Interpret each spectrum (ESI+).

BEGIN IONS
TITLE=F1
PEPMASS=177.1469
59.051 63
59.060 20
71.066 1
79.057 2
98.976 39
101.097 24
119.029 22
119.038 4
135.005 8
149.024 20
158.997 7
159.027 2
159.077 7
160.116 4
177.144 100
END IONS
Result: Small ions: 101.097 C6H13O+. tR 11.2 min.

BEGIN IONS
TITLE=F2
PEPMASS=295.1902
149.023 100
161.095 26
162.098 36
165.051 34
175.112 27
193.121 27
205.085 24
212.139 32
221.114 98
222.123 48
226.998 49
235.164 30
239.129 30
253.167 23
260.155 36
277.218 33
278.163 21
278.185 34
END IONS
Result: Neutral losses: NH3 to 278.163. tR 11.8 min.

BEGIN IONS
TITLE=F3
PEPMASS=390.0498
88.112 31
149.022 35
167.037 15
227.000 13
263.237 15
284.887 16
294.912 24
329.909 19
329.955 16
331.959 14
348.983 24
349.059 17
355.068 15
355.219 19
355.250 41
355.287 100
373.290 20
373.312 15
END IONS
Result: Small ions: 88.112 C5H14N+. tR 12.0 min.

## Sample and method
Sample metadata: run type: pooled QC
Study: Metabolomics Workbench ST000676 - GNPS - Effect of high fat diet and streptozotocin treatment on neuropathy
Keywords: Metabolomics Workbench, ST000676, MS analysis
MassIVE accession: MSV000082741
